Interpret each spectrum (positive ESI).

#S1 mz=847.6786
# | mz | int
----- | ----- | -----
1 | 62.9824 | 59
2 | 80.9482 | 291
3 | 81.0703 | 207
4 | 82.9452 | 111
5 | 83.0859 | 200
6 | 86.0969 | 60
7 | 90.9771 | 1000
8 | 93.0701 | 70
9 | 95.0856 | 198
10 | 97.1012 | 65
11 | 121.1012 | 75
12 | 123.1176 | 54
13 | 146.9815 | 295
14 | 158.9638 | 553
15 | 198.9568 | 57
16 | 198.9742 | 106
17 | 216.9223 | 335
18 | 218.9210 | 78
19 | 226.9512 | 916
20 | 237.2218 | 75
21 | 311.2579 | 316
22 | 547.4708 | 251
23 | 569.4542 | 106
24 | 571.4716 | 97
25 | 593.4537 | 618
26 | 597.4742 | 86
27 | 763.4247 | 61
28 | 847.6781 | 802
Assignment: Ion formula C53H92NaO6+; adduct and structure open. Much of the strong signal is not assigned to this ion. tR 77.5 min.

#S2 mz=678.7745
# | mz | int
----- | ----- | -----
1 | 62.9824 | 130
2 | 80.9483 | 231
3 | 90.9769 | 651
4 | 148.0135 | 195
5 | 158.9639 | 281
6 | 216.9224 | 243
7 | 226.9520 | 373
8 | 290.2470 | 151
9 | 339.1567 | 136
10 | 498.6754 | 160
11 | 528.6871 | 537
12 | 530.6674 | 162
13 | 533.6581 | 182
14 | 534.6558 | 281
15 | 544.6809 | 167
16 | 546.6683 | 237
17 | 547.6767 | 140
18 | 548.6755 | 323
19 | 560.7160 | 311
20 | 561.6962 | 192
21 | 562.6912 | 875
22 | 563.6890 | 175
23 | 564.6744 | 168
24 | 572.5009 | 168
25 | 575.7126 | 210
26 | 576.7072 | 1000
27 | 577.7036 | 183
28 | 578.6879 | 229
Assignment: Likely inorganic or metal-containing ion. tR 77.5 min.

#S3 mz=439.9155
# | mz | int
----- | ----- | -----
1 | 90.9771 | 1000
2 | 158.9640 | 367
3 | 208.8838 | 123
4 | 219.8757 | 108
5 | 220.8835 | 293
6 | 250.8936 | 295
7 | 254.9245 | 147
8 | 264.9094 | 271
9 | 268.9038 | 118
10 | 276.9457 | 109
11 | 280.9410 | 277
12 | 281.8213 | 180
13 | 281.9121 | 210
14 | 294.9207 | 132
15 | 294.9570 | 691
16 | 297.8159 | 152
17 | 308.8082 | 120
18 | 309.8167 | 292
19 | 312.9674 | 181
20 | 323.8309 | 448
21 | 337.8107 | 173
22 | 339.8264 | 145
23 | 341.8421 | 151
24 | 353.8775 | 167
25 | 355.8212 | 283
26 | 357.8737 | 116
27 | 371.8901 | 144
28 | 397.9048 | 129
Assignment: Likely inorganic or metal-containing ion. tR 77.6 min.

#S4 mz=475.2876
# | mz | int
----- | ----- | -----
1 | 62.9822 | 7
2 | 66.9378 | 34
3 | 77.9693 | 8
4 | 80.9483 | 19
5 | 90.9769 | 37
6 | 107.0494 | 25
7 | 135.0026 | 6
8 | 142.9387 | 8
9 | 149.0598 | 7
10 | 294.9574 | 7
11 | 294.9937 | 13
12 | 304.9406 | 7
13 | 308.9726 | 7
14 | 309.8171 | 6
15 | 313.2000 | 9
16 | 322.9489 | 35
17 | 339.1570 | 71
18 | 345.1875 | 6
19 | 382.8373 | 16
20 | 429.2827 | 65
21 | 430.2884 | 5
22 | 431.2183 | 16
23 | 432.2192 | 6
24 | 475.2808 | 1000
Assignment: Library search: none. No formula scored well. Neutral losses: CH2O2 to 429.2827. Low-mass fragments fit 107.0494 C7H7O+. tR 77.6 min.

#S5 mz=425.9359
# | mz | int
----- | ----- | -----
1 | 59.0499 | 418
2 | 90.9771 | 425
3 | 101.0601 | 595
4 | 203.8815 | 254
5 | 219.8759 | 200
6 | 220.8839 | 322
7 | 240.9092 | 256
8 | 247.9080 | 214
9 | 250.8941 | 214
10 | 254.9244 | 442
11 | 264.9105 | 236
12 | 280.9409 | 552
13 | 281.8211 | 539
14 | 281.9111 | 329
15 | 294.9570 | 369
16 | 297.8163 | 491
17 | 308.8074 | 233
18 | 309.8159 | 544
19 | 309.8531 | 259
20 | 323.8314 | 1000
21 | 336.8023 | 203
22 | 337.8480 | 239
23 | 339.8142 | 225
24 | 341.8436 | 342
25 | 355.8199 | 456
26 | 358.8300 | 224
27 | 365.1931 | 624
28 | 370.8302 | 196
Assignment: Likely inorganic or metal-containing ion. tR 77.6 min.

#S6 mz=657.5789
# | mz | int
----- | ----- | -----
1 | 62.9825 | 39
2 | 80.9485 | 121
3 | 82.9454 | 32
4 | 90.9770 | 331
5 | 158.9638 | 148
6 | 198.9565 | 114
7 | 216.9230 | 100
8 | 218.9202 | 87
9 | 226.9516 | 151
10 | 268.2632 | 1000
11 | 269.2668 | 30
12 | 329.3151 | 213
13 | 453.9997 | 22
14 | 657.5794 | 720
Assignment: Likely inorganic or metal-containing ion. tR 77.6 min.

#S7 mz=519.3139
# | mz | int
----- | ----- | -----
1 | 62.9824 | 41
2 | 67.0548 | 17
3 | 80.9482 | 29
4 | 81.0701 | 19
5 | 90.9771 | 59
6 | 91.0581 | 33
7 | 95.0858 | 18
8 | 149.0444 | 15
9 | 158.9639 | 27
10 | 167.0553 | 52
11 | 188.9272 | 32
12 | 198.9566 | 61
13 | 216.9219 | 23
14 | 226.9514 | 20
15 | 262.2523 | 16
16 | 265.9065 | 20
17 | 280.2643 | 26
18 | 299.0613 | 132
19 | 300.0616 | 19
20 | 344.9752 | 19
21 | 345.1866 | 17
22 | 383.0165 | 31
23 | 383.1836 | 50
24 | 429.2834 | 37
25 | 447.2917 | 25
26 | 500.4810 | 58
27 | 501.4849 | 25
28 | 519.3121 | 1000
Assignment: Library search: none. No formula scored well. Low-mass fragments fit 95.0858 C7H11+, 81.0701 C6H9+, 67.0548 C5H7+. tR 77.6 min.

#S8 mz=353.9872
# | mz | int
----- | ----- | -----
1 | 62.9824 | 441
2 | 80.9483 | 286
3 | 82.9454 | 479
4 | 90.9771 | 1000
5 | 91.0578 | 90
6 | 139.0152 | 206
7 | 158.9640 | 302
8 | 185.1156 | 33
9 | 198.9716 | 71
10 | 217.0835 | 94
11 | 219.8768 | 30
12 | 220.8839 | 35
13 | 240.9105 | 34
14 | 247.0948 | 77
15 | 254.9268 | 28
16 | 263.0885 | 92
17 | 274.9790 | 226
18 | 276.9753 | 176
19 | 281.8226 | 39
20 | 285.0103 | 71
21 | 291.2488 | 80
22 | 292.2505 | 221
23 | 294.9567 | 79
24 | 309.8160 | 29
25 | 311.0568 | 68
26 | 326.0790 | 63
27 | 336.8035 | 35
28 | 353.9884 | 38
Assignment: Likely inorganic or metal-containing ion. tR 77.6 min.

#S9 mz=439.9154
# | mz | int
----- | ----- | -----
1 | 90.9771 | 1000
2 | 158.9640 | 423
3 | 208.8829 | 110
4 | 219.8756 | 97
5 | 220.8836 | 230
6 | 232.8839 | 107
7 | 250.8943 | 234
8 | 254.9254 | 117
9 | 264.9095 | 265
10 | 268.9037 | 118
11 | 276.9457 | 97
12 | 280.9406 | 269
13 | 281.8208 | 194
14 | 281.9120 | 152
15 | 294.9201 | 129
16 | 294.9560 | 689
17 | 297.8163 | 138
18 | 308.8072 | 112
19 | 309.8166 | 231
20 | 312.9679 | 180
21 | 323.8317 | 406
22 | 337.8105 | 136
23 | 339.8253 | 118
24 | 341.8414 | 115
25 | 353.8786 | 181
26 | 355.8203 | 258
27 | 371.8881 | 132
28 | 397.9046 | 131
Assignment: Likely inorganic or metal-containing ion. tR 77.7 min.

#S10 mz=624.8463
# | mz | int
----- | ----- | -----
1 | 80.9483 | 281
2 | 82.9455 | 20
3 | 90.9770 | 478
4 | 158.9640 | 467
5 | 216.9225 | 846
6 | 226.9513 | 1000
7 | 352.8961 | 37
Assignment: Likely inorganic or metal-containing ion. tR 77.7 min.

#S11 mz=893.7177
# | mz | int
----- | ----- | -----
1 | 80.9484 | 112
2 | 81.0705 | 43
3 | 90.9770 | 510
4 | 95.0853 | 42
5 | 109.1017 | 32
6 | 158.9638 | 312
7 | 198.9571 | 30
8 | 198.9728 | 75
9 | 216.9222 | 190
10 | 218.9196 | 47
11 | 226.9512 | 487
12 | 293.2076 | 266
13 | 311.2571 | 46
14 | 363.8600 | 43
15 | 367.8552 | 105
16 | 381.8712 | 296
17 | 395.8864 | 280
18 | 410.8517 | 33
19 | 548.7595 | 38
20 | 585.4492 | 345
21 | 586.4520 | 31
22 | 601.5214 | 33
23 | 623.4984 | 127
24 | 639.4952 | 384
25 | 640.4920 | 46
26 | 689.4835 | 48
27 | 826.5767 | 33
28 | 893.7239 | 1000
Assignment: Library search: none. No formula scored well. Low-mass fragments fit 109.1017 C8H13+, 95.0853 C7H11+, 81.0705 C6H9+. tR 77.7 min.

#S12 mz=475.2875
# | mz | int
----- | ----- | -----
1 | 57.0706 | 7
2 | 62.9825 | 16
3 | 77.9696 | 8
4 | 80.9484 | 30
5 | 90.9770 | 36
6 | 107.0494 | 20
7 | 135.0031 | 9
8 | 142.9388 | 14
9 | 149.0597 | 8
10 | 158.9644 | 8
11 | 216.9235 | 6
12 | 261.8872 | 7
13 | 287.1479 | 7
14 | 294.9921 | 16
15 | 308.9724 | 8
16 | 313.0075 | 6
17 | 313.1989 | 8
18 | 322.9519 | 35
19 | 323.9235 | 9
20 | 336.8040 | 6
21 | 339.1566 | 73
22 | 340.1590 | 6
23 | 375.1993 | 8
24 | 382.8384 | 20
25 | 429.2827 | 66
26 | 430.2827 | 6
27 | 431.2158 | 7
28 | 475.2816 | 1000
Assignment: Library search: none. No formula scored well. Neutral losses: CH2O2 to 429.2827. Low-mass fragments fit 107.0494 C7H7O+, 57.0706 C4H9+. tR 77.7 min.

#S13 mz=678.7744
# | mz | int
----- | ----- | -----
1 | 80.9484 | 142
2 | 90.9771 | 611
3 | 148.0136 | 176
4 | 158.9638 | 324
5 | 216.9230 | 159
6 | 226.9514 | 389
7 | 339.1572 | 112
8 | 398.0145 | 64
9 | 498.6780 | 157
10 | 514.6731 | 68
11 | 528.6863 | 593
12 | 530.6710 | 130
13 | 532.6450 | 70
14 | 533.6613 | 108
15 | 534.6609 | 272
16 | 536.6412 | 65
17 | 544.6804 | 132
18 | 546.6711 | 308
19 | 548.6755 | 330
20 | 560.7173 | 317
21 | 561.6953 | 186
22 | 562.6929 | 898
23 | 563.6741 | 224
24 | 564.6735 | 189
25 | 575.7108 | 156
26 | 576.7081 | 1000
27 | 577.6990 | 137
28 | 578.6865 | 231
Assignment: Likely inorganic or metal-containing ion. tR 77.7 min.

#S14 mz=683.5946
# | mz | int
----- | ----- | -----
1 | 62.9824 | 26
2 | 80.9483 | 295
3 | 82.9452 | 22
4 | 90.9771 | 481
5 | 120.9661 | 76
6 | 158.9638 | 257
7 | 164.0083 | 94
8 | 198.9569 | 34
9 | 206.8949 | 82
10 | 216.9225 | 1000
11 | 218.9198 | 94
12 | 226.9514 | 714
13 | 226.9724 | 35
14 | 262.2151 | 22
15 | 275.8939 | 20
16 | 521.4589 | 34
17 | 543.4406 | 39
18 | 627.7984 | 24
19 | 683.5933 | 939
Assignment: Likely inorganic or metal-containing ion. tR 77.7 min.

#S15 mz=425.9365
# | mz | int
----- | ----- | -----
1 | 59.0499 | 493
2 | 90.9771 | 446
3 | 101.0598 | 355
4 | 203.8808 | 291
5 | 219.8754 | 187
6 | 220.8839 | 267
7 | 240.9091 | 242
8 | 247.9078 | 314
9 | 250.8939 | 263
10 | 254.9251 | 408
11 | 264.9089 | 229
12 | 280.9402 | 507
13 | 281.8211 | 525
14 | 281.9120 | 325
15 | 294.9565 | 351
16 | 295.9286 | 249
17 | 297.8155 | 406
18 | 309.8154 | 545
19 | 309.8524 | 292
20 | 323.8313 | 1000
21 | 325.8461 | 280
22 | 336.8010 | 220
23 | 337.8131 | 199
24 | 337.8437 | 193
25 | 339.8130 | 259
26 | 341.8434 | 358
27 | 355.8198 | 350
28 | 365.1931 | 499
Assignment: Likely inorganic or metal-containing ion. tR 77.8 min.

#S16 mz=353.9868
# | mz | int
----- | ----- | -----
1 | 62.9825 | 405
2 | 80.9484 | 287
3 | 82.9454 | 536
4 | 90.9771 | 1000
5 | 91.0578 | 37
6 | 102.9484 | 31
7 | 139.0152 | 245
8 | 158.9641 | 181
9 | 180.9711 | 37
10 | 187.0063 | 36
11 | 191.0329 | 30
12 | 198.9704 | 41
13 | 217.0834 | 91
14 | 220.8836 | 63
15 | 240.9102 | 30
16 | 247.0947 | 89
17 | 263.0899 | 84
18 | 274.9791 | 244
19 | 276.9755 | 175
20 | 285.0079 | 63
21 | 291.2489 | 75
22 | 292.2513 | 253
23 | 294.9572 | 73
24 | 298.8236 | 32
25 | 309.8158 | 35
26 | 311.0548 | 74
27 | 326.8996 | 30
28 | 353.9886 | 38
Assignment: Likely inorganic or metal-containing ion. tR 77.8 min.

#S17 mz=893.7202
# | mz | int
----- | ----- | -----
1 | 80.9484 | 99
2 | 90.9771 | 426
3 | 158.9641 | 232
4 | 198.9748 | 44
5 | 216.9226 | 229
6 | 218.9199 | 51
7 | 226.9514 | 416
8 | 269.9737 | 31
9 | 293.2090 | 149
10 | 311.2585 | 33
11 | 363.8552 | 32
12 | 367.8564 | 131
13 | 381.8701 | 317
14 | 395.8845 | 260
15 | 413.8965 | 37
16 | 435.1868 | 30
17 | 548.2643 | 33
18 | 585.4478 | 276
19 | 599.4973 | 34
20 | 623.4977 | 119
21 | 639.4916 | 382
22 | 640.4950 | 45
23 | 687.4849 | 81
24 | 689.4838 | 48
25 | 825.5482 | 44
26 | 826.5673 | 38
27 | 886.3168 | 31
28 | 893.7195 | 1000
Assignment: Best ion formula, uncertain: C55H98NaO7+. The call may need more than this one scan. Much of the strong signal is not assigned to this ion. tR 77.8 min.

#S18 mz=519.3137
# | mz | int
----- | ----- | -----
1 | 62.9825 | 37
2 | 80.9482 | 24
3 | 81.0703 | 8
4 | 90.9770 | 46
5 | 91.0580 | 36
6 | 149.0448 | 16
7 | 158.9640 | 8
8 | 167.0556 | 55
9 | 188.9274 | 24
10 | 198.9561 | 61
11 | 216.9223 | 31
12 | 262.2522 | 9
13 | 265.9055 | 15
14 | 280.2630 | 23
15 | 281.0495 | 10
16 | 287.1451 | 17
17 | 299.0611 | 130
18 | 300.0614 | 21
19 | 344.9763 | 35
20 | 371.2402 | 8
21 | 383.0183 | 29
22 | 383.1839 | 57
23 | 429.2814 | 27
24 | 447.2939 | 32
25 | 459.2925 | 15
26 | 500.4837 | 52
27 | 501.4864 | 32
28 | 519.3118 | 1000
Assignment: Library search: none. No formula scored well. Low-mass fragments fit 149.0448 C5H9O5+, 81.0703 C6H9+. tR 77.8 min.

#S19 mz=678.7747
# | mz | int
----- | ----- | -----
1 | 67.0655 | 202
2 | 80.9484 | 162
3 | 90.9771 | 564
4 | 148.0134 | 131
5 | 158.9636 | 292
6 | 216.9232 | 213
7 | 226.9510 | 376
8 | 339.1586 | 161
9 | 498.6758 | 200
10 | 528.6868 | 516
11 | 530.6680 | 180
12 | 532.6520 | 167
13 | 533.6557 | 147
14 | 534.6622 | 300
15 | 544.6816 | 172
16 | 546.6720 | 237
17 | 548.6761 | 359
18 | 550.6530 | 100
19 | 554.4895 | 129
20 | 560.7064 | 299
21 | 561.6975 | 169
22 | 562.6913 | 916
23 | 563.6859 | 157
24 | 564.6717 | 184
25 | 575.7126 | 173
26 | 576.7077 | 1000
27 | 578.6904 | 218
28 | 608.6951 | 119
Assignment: Likely inorganic or metal-containing ion. tR 77.9 min.

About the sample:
Organism or sample type: Bathymodiolus azoricus
Instrument: Q Exactive
Preparation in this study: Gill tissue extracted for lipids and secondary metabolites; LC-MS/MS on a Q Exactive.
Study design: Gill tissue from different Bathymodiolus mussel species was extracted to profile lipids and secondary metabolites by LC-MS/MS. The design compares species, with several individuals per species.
Run details: material: gill tissue
Data set: Bathymodiolus comp
